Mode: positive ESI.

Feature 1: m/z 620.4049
peak 89.060 / 1000 (C4H9O2+)
peak 133.086 / 759
peak 327.202 / 351 (C14H31O8+)
peak 523.422 / 277 (C28H59O8+)
peak 177.113 / 233 (C8H17O4+)
peak 85.101 / 124 (C6H13+)
peak 540.447 / 110
peak 87.044 / 57 (C4H7O2+)
peak 109.101 / 54 (C8H13+)
peak 81.070 / 52 (C6H9+)
peak 239.150 / 51 (C10H23O6+)
peak 95.086 / 50 (C7H11+)
peak 83.086 / 46 (C6H11+)
peak 221.139 / 43 (C10H21O5+)
peak 283.175 / 41 (C12H27O7+)
peak 97.101 / 34
peak 117.091 / 34
peak 197.227 / 34
[M+NH4]+ of C28H58O11S; probably CCCCCCCCCCCCCCOCCOCCOCCOCCOCCOCCOCCOS(=O)(=O)O or a near isomer. Class: Organic sulfuric acids and derivatives. (p = 0.71). Retention 755 s.
Possible structures for C28H58O11S [M+NH4]+ (probability): CCCCCCCCCCCCCCOCCOCCOCCOCCOCCOCCOCCOS(=O)(=O)O (0.71); not listed (0.29)

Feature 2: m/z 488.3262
peak 195.123 / 1000 (C8H19O5+)
peak 89.060 / 501 (C4H9O2+)
peak 133.086 / 323
peak 391.343 / 220 (C22H47O5+)
peak 177.112 / 84 (C8H17O4+)
peak 151.097 / 58 (C6H15O4+)
peak 107.070 / 57 (C4H11O3+)
peak 85.101 / 51 (C6H13+)
[M+NH4]+ of C22H46O8S; probably CCCCCCCCCCCCCCOCCOCCOCCOCCOS(=O)(=O)O or a near isomer. Class: Organic sulfuric acids and derivatives. (p = 0.73). Retention 754 s.
Possible structures for C22H46O8S [M+NH4]+ (probability): CCCCCCCCCCCCCCOCCOCCOCCOCCOS(=O)(=O)O (0.73); not listed (0.27)

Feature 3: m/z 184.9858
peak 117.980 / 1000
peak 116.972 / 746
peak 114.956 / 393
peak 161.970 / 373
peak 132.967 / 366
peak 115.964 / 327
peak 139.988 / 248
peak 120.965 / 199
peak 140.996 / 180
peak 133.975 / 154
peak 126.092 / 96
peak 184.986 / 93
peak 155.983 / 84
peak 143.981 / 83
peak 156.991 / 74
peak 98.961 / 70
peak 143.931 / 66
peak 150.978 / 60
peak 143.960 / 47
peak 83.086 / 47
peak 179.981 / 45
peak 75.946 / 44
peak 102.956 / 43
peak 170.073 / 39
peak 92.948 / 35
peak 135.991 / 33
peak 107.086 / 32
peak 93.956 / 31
Likely inorganic or metal-containing ion. (p = 0.80). Retention 752 s.

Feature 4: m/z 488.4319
peak 195.123 / 1000 (C8H19O5+)
peak 89.060 / 738
peak 283.264 / 611 (C18H35O2+)
peak 133.086 / 381
peak 309.279 / 368
peak 391.343 / 245 (C22H47O5+)
peak 85.065 / 106 (C5H9O+)
peak 107.070 / 89 (C4H11O3+)
peak 177.112 / 87
peak 173.118 / 82 (C9H17O3+)
peak 151.097 / 70 (C6H15O4+)
peak 83.086 / 63 (C6H11+)
peak 81.070 / 61 (C6H9+)
peak 85.102 / 61 (C6H13+)
peak 99.081 / 58 (C6H11O+)
peak 95.086 / 57 (C7H11+)
peak 87.044 / 56 (C4H7O2+)
peak 117.055 / 49 (C5H9O3+)
peak 97.101 / 48 (C7H13+)
peak 187.133 / 38
Ion formula probably C28H58NO5+. (p = 0.80). Retention 761 s.

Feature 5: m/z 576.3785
peak 89.060 / 1000 (C4H9O2+)
peak 133.086 / 698
peak 283.176 / 681 (C12H27O7+)
peak 479.395 / 306 (C26H55O7+)
peak 177.112 / 238 (C8H17O4+)
peak 309.279 / 111 (C20H37O2+)
peak 85.101 / 104 (C6H13+)
peak 195.123 / 52 (C8H19O5+)
peak 496.421 / 47
peak 239.149 / 43 (C10H23O6+)
peak 87.044 / 31
Ion C26H58NO10S+, likely [M+NH4]+ of C26H54O10S; structure open. Class: Organic sulfuric acids and derivatives. (p = 0.89). Retention 758 s.
Possible structures for C26H54O10S [M+NH4]+ (probability): CCCCCCCCCCCCCCOCCOCCOCCOCCOCCOCCOS(=O)(=O)O (0.48); not listed (0.52)

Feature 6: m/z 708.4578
peak 89.060 / 1000 (C4H9O2+)
peak 133.086 / 629
peak 611.474 / 240 (C32H67O10+)
peak 177.113 / 220 (C8H17O4+)
peak 85.101 / 220 (C6H13+)
peak 628.502 / 200
peak 415.255 / 92 (C18H39O10+)
peak 87.044 / 83 (C4H7O2+)
peak 81.070 / 75 (C6H9+)
peak 117.091 / 71 (C6H13O2+)
peak 95.086 / 67 (C7H11+)
peak 97.101 / 64 (C7H13+)
peak 83.086 / 54 (C6H11+)
peak 221.138 / 53 (C10H21O5+)
peak 107.086 / 52 (C8H11+)
peak 85.076 / 47
peak 93.070 / 46 (C7H9+)
peak 115.076 / 43 (C6H11O2+)
peak 329.305 / 42 (C20H41O3+)
peak 131.070 / 41 (C6H11O3+)
peak 285.280 / 39
peak 109.101 / 38
peak 111.117 / 38
peak 147.117 / 36
peak 119.086 / 36
peak 121.102 / 34
peak 99.117 / 34
peak 125.096 / 34
peak 149.132 / 34
peak 105.070 / 33
peak 101.060 / 33
peak 135.117 / 32
peak 189.165 / 32
peak 197.227 / 32
peak 87.092 / 30
Tentatively CCCCCCCCCCCCCCOCCOCCOCCOCCOCCOCCOCCOCCOCCOS(=O)(=O)O or a related isomer (C32H66O13S, [M+NH4]+). Class: Organic sulfuric acids and derivatives. (p = 0.57). Retention 753 s.
Possible structures for C32H66O13S [M+NH4]+ (probability): CCCCCCCCCCCCCCOCCOCCOCCOCCOCCOCCOCCOCCOCCOS(=O)(=O)O (0.57); not listed (0.43)

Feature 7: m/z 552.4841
peak 89.060 / 1000
peak 133.086 / 490
peak 85.102 / 206 (C6H13+)
peak 177.113 / 148
peak 283.175 / 130 (C12H27O7+)
peak 535.459 / 121 (C30H63O7+)
peak 97.101 / 81 (C7H13+)
peak 107.071 / 57 (C4H11O3+)
peak 95.086 / 56 (C7H11+)
peak 83.086 / 52 (C6H11+)
peak 111.117 / 43 (C8H15+)
peak 341.343 / 40
peak 81.070 / 36
peak 87.044 / 36
peak 247.170 / 35
peak 109.101 / 34
peak 107.086 / 31
peak 147.117 / 30
Tentatively CCCCCCCCCCCCCCCCCCOCCOCCOCCOCCOCCOCCO or a related isomer (C30H62O7, [M+NH4]+). Class: Organooxygen compounds. (p = 0.55). Retention 758 s.
Possible structures for C30H62O7 [M+NH4]+ (probability): CCCCCCCCCCCCCCCCCCOCCOCCOCCOCCOCCOCCO (0.55); not listed (0.45)

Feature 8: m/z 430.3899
peak 311.295 / 1000 (C20H39O2+)
peak 245.227 / 305
peak 263.237 / 303
peak 430.390 / 266 (precursor)
peak 95.086 / 178 (C7H11+)
peak 81.070 / 166 (C6H9+)
peak 97.101 / 161 (C7H13+)
peak 83.086 / 145 (C6H11+)
peak 109.102 / 127 (C8H13+)
peak 121.101 / 119 (C9H13+)
peak 147.102 / 110 (C7H15O3+)
peak 161.133 / 94 (C12H17+)
peak 123.117 / 91 (C9H15+)
peak 133.101 / 91
peak 135.117 / 87 (C10H15+)
peak 147.117 / 81 (C11H15+)
peak 149.132 / 66 (C11H17+)
peak 107.086 / 65 (C8H11+)
peak 111.117 / 63 (C8H15+)
peak 115.076 / 62 (C6H11O2+)
peak 119.086 / 59 (C9H11+)
peak 163.148 / 55 (C12H19+)
peak 175.149 / 50 (C13H19+)
peak 295.264 / 49
peak 93.070 / 49 (C7H9+)
peak 179.180 / 49 (C13H23+)
peak 97.065 / 43 (C6H9O+)
peak 137.096 / 43 (C9H13O+)
peak 165.128 / 42 (C11H17O+)
peak 105.070 / 39
peak 137.133 / 39
peak 189.164 / 38
peak 165.164 / 38
peak 151.148 / 34
peak 91.054 / 34
peak 79.055 / 33
The ion is C25H52NO4+. A better scan would help confirm this. (p = 0.91). Retention 750 s.

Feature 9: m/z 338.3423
peak 338.342 / 1000 (precursor)
peak 83.086 / 639 (C6H11+)
peak 97.101 / 591 (C7H13+)
peak 321.316 / 442 (C22H41O+)
peak 95.086 / 422 (C7H11+)
peak 81.070 / 376 (C6H9+)
peak 303.305 / 347 (C22H39+)
peak 135.117 / 335 (C10H15+)
peak 111.117 / 323 (C8H15+)
peak 121.101 / 291 (C9H13+)
peak 109.101 / 289 (C8H13+)
peak 149.133 / 240 (C11H17+)
peak 97.065 / 196 (C6H9O+)
peak 114.091 / 196 (C6H12NO+)
peak 123.117 / 183 (C9H15+)
peak 100.076 / 182 (C5H10NO+)
peak 85.101 / 180 (C6H13+)
peak 111.081 / 178 (C7H11O+)
peak 107.086 / 161 (C8H11+)
peak 93.070 / 145 (C7H9+)
peak 163.148 / 131 (C12H19+)
peak 125.096 / 116 (C8H13O+)
peak 128.107 / 112 (C7H14NO+)
peak 139.112 / 105 (C9H15O+)
peak 125.133 / 101 (C9H17+)
peak 177.164 / 84 (C13H21+)
peak 86.060 / 79 (C4H8NO+)
peak 79.054 / 71 (C6H7+)
peak 142.123 / 66 (C8H16NO+)
peak 137.133 / 61 (C10H17+)
peak 156.139 / 60 (C9H18NO+)
peak 153.128 / 60 (C10H17O+)
peak 205.195 / 49
peak 170.154 / 48 (C10H20NO+)
peak 198.185 / 47 (C12H24NO+)
peak 191.180 / 45
Ion C22H44NO+, likely [M+H]+ of C22H43NO; structure open. Class: Fatty Acyls. (p = 0.98). Retention 760 s.

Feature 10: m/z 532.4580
peak 239.150 / 1000 (C10H23O6+)
peak 89.060 / 936
peak 133.086 / 786
peak 309.279 / 713
peak 435.369 / 372 (C24H51O6+)
peak 177.113 / 124
peak 85.101 / 90 (C6H13+)
peak 151.097 / 71 (C6H15O4+)
peak 195.123 / 55 (C8H19O5+)
peak 83.086 / 37
peak 97.102 / 32
Ion C30H62NO6+, likely [M+NH4]+ of C30H58O6; structure open. (p = 0.84). Retention 761 s.

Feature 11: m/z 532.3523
peak 239.149 / 1000 (C10H23O6+)
peak 89.060 / 961 (C4H9O2+)
peak 133.086 / 811
peak 309.279 / 520
peak 435.369 / 365 (C24H51O6+)
peak 283.264 / 143 (C18H35O2+)
peak 177.112 / 127 (C8H17O4+)
peak 85.101 / 96 (C6H13+)
peak 151.097 / 75 (C6H15O4+)
peak 195.123 / 54 (C8H19O5+)
peak 83.086 / 31
Tentatively CCCCCCCCCCCCCCOCCOCCOCCOCCOCCOS(=O)(=O)O or a related isomer (C24H50O9S, [M+NH4]+). Class: Organic sulfuric acids and derivatives. (p = 0.55). Retention 756 s.
Possible structures for C24H50O9S [M+NH4]+ (probability): CCCCCCCCCCCCCCOCCOCCOCCOCCOCCOS(=O)(=O)O (0.55); not listed (0.45)

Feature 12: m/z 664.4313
peak 89.060 / 1000 (C4H9O2+)
peak 133.086 / 738
peak 371.228 / 279 (C16H35O9+)
peak 567.448 / 238 (C30H63O9+)
peak 177.113 / 231 (C8H17O4+)
peak 85.102 / 150 (C6H13+)
peak 584.475 / 147
peak 87.044 / 64 (C4H7O2+)
peak 197.228 / 49
peak 283.177 / 44
peak 311.294 / 40
peak 117.091 / 37
peak 329.306 / 37
peak 95.086 / 36
peak 83.086 / 35
peak 221.139 / 34
peak 327.202 / 33
peak 99.117 / 30
Tentatively CCCCCCCCCCCCCCOCCOCCOCCOCCOCCOCCOCCOCCOS(=O)(=O)O or a related isomer (C30H62O12S, [M+NH4]+). Class: Organic sulfuric acids and derivatives. (p = 0.68). Retention 762 s.
Possible structures for C30H62O12S [M+NH4]+ (probability): CCCCCCCCCCCCCCOCCOCCOCCOCCOCCOCCOCCOCCOS(=O)(=O)O (0.68); not listed (0.32)

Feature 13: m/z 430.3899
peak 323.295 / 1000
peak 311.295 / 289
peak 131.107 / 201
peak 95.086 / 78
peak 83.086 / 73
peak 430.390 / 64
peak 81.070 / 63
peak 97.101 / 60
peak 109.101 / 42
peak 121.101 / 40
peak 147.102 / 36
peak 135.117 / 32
Ion C25H52NO4+, likely [M+NH4]+ of C25H48O4; structure open. Much of the strong signal is not assigned to this ion. Retention 759 s.

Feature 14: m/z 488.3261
peak 195.123 / 1000 (C8H19O5+)
peak 89.060 / 695 (C4H9O2+)
peak 133.086 / 357
peak 391.342 / 235 (C22H47O5+)
peak 177.113 / 96 (C8H17O4+)
peak 107.070 / 87 (C4H11O3+)
peak 85.065 / 73 (C5H9O+)
peak 173.118 / 66 (C9H17O3+)
peak 151.097 / 61 (C6H15O4+)
peak 85.101 / 52 (C6H13+)
peak 87.044 / 50 (C4H7O2+)
peak 117.055 / 47 (C5H9O3+)
peak 99.081 / 45 (C6H11O+)
peak 283.264 / 34
Tentatively CCCCCCCCCCCCCCOCCOCCOCCOCCOS(=O)(=O)O or a related isomer (C22H46O8S, [M+NH4]+). (p = 0.63). Retention 760 s.
Possible structures for C22H46O8S [M+NH4]+ (probability): CCCCCCCCCCCCCCOCCOCCOCCOCCOS(=O)(=O)O (0.63); not listed (0.37)

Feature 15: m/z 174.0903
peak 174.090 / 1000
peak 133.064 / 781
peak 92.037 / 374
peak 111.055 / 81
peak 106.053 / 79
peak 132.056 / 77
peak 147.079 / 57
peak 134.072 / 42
Low-mass fragments fit 134.072 C7H8N3+, 132.056 C7H6N3+. No confident formula. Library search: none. Retention 760 s.

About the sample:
Source given for the study: environmental samples
Acquired on: Q Exactive
Study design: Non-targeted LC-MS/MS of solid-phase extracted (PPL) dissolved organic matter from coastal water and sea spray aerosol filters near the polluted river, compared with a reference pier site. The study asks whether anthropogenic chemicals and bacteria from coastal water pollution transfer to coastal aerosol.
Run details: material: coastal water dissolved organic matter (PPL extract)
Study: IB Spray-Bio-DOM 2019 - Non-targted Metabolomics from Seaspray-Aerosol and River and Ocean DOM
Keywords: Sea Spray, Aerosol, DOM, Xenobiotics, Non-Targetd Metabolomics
